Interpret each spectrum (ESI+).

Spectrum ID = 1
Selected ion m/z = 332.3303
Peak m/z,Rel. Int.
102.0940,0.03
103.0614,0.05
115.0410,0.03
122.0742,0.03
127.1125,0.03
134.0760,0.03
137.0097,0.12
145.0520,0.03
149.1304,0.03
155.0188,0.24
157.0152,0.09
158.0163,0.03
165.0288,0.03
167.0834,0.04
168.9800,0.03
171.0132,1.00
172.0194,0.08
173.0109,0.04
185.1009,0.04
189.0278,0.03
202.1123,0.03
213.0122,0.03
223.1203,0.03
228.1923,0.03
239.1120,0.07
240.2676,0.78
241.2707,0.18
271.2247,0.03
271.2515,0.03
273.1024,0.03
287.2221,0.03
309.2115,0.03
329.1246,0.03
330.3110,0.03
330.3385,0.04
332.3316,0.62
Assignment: Tentative composition C23H42N+. Much of the strong signal is not assigned to this ion. Observed at 389 s.

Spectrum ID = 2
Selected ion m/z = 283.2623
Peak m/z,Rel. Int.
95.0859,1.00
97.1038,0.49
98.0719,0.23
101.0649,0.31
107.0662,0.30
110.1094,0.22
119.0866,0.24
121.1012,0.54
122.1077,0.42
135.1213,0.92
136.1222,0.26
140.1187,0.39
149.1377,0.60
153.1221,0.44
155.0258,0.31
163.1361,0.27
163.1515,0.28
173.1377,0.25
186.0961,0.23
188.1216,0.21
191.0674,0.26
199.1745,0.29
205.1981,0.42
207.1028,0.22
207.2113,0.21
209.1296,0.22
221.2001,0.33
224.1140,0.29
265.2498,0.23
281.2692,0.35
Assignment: The ion is C18H35O2+. Much of the strong signal is not assigned to this ion. Observed at 392 s.

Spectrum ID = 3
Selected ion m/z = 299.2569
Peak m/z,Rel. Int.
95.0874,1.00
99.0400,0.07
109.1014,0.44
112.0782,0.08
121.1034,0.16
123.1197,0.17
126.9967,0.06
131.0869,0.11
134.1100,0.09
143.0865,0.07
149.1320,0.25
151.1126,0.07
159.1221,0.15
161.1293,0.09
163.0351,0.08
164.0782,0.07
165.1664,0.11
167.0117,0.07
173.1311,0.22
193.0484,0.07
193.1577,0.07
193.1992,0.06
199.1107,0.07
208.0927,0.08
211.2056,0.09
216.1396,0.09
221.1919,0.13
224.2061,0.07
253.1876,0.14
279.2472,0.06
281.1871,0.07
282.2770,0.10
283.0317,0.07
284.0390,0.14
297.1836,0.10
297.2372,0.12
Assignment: The ion is C18H35O3+. Much of the strong signal is not assigned to this ion. Observed at 394 s.

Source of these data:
Acquired on: maXis
Study design: Fungus gardens of the ant Trachymyrmex septentrionalis colonized with the fungal strain JKS1884 were deconstructed into many sub-samples and extracted for metabolomics. The design maps chemistry across fungus garden pieces, with ants, blanks and standards as controls.
Sample: run type: blank; method: C18 reverse phase, ESI positive, maXis Q-TOF
Data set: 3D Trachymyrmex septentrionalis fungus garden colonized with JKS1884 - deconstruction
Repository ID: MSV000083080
